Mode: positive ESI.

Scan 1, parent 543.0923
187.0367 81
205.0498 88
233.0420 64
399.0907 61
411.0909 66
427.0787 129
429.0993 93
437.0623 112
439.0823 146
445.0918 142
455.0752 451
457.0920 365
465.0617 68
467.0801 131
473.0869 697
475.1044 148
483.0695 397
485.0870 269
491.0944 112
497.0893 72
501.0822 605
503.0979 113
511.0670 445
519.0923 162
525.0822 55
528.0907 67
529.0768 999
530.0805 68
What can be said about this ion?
Ion formula probably C29H19O11+. Another ion of the same compound would help confirm this. Elutes at 209 s.

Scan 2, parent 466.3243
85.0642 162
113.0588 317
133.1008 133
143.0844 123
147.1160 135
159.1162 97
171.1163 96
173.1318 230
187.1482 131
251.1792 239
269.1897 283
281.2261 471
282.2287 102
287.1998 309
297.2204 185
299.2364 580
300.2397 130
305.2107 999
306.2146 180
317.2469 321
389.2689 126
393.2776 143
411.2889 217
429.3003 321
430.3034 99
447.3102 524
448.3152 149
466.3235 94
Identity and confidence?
By mass alone: 173.1318 C13H17+, 171.1163 C13H15+, 159.1162 C12H15+, 147.1160 C11H15+, 143.0844 C11H11+, 133.1008 C10H13+, 85.0642 C5H9O+. Elutes at 192 s.

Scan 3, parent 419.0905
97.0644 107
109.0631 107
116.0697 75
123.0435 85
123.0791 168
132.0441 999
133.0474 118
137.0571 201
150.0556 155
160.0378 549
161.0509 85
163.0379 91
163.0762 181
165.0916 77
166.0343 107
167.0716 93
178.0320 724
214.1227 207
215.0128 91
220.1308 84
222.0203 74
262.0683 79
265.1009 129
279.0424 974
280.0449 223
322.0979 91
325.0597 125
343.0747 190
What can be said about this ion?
By mass alone: 116.0697 C5H10NO2+, 97.0644 C6H9O+. Elutes at 201 s.

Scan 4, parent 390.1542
99.0079 52 C4H3O3+
123.0792 63
124.0378 90 C6H6NO2+
149.0231 624 C8H5O3+
150.0262 80
168.0384 47
181.0480 75 C9H9O4+
223.1016 57
235.1338 54
246.0757 999 C13H12NO4+ loss of C7H12O3
247.0826 119 C13H13NO4+•
305.1310 48
390.1505 60 C20H24NO7+ (precursor)
Best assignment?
Ion formula probably C20H24NO7+. Elutes at 143 s.
Chance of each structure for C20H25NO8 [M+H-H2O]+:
- CC1(C)OC2OC(C(=O)Nc3ccc4c(c3)OCCO4)C3OC(C)(C)OC3C2O1 (11%)
- none of these (89%)

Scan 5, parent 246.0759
81.0689 10
95.0479 13 C6H7O+ loss of C7H5NO3
95.0828 9
97.0657 9
99.0435 13 C5H7O2+ loss of C8H5NO2
109.0660 16
123.0429 26
124.0383 114 C6H6NO2+ loss of C7H6O2
130.0651 9 C9H8N+ loss of C4H4O4
134.9982 9
144.0830 20
145.0657 9
154.0603 13
169.0849 10
172.0724 31
174.0913 11 C11H12NO+ loss of C2O3
182.0586 13 C12H8NO+ loss of CH2O2 + H2O
183.0681 25 C12H9NO+•
184.0771 9
185.0438 11
187.0592 11
190.0864 9 C11H12NO2+ loss of C2O2
200.0706 128 C12H10NO2+ loss of CH2O2
201.0764 26
202.0877 79
228.0658 35
244.0618 28
246.0756 999 C13H12NO4+ (precursor)
Identity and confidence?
Ion formula probably C13H12NO4+. A better scan would help confirm this. Elutes at 33 s.

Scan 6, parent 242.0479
81.0698 46 C6H9+ loss of C4H3NO4S
83.0500 61
95.0481 53 C6H7O+ loss of C4H5NO3S
101.0598 56 C5H9O2+ loss of C5H3NO2S
106.0672 58
108.0431 74 C6H6NO+ loss of C4H6O3S
109.0133 71
109.0529 170
110.0593 238 C6H8NO+ loss of C4H4O3S
112.0205 67 C5H6NS+ loss of C5H6O4
119.0850 47 C9H11+ loss of CHNO4S
123.0810 109
123.1160 55
125.0611 45
136.0190 179
137.0034 61
140.0169 666 C6H6NOS+ loss of C4H6O3
141.0202 124
154.0320 999 C7H8NOS+ loss of C3H4O3
156.0253 59
162.0694 71
163.1089 51
165.0017 139
166.0063 52
180.0997 73
182.0301 123
195.0954 57
201.0398 46
What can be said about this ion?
Likely formula C10H11NO4S ([M+H]+, ion C10H12NO4S+). Elutes at 156 s.
Chance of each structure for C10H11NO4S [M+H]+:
- 2-(5-acetamido-2-hydroxyphenyl)sulfanylacetic acid, CC(=O)Nc1ccc(O)c(SCC(=O)O)c1 (43%)
- CC(=O)Nc1cc(SCC(=O)O)ccc1O (in silico) (5%)
- none of these (52%)

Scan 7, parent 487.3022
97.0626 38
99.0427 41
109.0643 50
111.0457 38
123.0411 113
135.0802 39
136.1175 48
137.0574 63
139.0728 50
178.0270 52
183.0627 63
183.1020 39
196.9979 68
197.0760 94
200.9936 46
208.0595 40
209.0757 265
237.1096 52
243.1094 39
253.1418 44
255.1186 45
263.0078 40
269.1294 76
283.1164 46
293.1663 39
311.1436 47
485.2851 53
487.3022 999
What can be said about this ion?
Ion formula probably C27H44NaO6+. Elutes at 205 s.

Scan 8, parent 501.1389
175.0384 48 C10H7O3+
193.0499 52
205.0486 136 C11H9O4+
308.0682 82
309.0765 58
323.0905 104 C19H15O5+ loss of C6H10O6
325.1051 68 C19H17O5+ loss of C6H8O6
326.0784 999 C18H14O6+•
327.0834 162
351.0865 429
352.0893 107
What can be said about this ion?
Likely formula C25H24O11 ([M+H]+, ion C25H25O11+). Elutes at 191 s.

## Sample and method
Organism: Penicillium multicolor
Acquired on: impact HD
Preparation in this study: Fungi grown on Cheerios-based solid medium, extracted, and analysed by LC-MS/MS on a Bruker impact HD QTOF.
Material: fungal culture extract
Medium: Cheerios-based medium
Study: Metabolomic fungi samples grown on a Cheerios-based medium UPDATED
Keywords: Metabolomic, fungi, Microbes, Cheerios
